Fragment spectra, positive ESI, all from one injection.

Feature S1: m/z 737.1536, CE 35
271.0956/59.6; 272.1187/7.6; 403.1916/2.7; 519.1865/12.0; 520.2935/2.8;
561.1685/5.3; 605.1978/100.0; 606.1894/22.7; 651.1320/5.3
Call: Formula candidates: C41H31NaO10P+ (85% of fragment height). Retention time: 50.2 min.

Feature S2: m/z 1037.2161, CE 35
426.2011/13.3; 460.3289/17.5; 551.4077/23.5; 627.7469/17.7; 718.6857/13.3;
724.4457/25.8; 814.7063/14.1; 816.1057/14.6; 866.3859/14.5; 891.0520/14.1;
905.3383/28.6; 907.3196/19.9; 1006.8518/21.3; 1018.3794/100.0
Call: Ion formula probably C48H45O26+. This scan alone may not settle the call. Much of the strong signal is not assigned to this ion. Retention time: 50.0 min.

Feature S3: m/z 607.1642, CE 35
271.0762/100.0 [C19H11O2+]; 403.2188/2.3; 475.1714/72.1
Call: Ion formula probably C28H31O15+. This scan alone may not settle the call. Retention time: 51.6 min.

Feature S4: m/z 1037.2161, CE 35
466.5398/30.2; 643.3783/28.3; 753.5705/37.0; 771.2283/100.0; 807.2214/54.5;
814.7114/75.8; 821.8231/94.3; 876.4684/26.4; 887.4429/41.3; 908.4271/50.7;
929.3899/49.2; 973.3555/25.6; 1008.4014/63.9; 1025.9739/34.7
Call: Ion formula probably C48H45O26+. This scan alone may not settle the call. Much of the strong signal is not assigned to this ion. Retention time: 50.0 min.

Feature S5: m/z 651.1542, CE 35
271.0657/100.0 [C8H15O10+]; 403.0782/2.8; 433.2174/4.9; 475.2604/2.2; 519.2318/62.2;
565.1596/5.7
Call: Ion formula C29H31O17+; adduct and structure open. This scan alone may not settle the call. Retention time: 51.7 min.

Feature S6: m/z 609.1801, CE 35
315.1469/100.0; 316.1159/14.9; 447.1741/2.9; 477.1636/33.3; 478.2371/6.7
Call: Ion formula probably C28H33O15+. This scan alone may not settle the call. Retention time: 49.8 min.

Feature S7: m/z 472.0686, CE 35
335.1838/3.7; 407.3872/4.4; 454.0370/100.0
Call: Formula candidates: C22H18NO9S+ (38% of fragment height). Retention time: 49.7 min.

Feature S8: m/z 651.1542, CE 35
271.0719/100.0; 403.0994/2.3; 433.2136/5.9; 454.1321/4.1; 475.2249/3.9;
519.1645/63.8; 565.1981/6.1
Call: Ion formula C29H31O17+; adduct and structure open. This scan alone may not settle the call. Much of the strong signal is not assigned to this ion. Retention time: 50.0 min.

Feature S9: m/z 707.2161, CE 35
271.0746/100.0 [C19H11O2+]; 272.1804/16.7; 433.1256/48.0; 434.1790/11.4 [C19H30O11+•]; 545.2689/10.5
Call: Ion formula probably C33H39O17+. This scan alone may not settle the call. Retention time: 50.2 min.

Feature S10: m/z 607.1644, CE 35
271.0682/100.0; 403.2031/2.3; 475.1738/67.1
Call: Ion formula probably C28H31O15+. This scan alone may not settle the call. Retention time: 51.6 min.

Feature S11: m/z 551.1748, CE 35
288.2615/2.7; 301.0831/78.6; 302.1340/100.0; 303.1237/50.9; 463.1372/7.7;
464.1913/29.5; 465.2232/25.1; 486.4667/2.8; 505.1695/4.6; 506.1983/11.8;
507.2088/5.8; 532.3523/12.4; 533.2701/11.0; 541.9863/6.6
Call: No annotation. Retention time: 50.7 min.

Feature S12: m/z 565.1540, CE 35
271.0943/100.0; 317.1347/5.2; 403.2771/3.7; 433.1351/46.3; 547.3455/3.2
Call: Ion formula probably C26H29O14+. Retention time: 49.9 min.

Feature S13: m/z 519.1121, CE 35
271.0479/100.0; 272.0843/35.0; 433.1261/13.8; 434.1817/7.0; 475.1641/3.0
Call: Ion formula probably C24H23O13+. This scan alone may not settle the call. Much of the strong signal is not assigned to this ion. Retention time: 50.4 min.

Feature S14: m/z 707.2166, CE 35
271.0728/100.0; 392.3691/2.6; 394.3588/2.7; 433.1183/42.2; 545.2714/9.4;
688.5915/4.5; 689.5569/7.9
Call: Ion formula probably C33H39O17+. This scan alone may not settle the call. Retention time: 50.2 min.

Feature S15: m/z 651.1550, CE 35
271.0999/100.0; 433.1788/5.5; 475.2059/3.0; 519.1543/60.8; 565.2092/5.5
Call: Ion formula C29H31O17+; adduct and structure open. This scan alone may not settle the call. Retention time: 51.1 min.

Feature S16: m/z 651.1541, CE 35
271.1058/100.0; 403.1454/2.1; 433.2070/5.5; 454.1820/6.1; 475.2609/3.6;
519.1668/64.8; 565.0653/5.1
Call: Ion formula C29H31O17+; adduct and structure open. This scan alone may not settle the call. Much of the strong signal is not assigned to this ion. Retention time: 50.0 min.

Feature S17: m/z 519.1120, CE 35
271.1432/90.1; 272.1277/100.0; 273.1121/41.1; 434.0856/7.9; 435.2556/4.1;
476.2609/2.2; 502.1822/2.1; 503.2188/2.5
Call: Formula candidates: C18H24N4O12P+ (79% of fragment height). Retention time: 50.5 min.

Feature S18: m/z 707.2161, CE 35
271.1323/100.0 [C17H19O3+]; 272.1106/80.4; 273.0861/9.0; 401.3943/2.5; 433.1115/36.0 [C21H21O10+];
434.1039/60.0 [C17H22O13+•]; 435.2601/8.9; 545.3700/4.3; 546.2725/14.7; 547.3878/2.7;
679.4089/3.9; 690.2698/2.7; 691.4230/5.4
Call: Ion formula probably C33H39O17+. This scan alone may not settle the call. Retention time: 50.4 min.

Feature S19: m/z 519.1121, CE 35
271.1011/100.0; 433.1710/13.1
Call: Ion formula probably C24H23O13+. This scan alone may not settle the call. Retention time: 50.4 min.

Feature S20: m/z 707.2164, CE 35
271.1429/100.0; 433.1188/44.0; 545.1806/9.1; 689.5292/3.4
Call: Ion formula probably C33H39O17+. This scan alone may not settle the call. Much of the strong signal is not assigned to this ion. Retention time: 50.2 min.

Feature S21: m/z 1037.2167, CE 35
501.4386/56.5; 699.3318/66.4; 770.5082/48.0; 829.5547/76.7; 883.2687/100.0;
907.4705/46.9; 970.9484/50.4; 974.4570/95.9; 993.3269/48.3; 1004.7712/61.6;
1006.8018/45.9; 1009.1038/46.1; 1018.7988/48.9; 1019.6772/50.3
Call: Ion formula probably C48H45O26+. This scan alone may not settle the call. Much of the strong signal is not assigned to this ion. Retention time: 49.9 min.

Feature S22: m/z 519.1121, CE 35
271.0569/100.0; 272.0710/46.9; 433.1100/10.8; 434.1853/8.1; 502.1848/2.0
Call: Ion formula probably C24H23O13+. This scan alone may not settle the call. Much of the strong signal is not assigned to this ion. Retention time: 50.4 min.

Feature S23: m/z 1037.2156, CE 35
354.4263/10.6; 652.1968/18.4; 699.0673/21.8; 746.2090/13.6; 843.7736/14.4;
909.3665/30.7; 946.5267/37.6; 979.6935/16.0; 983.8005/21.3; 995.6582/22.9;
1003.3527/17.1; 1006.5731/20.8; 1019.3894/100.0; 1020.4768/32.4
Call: Ion formula probably C48H45O26+. Another ion of the same compound would help confirm this. Much of the strong signal is not assigned to this ion. Retention time: 50.1 min.

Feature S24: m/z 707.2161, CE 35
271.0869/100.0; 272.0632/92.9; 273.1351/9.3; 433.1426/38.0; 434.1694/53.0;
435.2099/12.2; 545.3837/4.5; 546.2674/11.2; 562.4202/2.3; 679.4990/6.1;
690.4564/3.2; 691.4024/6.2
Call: Ion formula probably C33H39O17+. This scan alone may not settle the call. Retention time: 50.3 min.

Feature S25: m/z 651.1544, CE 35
271.1169/100.0 [C13H19O6+]; 272.0817/13.1; 403.1928/2.9; 433.1021/4.4; 454.1854/2.2;
475.1951/3.2; 519.1723/63.3; 520.1673/13.4; 565.1089/5.9
Call: Ion formula C29H31O17+; adduct and structure open. This scan alone may not settle the call. Retention time: 50.0 min.

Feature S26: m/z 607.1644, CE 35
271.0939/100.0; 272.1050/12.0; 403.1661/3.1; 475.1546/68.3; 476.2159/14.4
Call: Ion formula probably C28H31O15+. This scan alone may not settle the call. Retention time: 51.6 min.

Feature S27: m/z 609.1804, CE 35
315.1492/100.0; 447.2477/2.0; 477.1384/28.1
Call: Ion formula probably C28H33O15+. This scan alone may not settle the call. Much of the strong signal is not assigned to this ion. Retention time: 49.8 min.

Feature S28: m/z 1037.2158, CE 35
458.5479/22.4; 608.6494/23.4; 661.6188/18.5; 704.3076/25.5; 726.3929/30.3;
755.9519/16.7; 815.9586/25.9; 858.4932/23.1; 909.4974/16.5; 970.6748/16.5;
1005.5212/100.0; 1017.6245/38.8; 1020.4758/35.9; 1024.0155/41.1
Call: Ion formula probably C48H45O26+. Another ion of the same compound would help confirm this. Much of the strong signal is not assigned to this ion. Retention time: 50.1 min.

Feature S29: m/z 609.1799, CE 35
315.1746/100.0 [C23H23O+]; 447.2332/2.4; 477.1675/30.6
Call: Ion formula probably C28H33O15+. This scan alone may not settle the call. Retention time: 49.8 min.
Chance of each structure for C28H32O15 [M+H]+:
- Diosmin, COc1ccc(-c2cc(=O)c3c(O)cc(OC4OC(COC5OC(C)C(O)C(O)C5O)C(O)C(O)C4O)cc3o2)cc1O (0.07)
- Cc1ccc(-c2oc3cc(O)cc(O)c3c(=O)c2OC2OC(COC3OC(C)C(O)C(O)C3O)C(O)C(O)C2O)cc1O (0.03)
- something else (0.90)

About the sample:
Listed for the study as a whole: Petroselinum crispum, blank sample
Acquired on: LTQ-FT (Thermo Fisher Scientific)
Sample metadata: cultivar: Paramount; tissue: root; treatment: cultivation shelf grown; organism: Petroselinum crispum
Project: LC-MS analysis of parsley
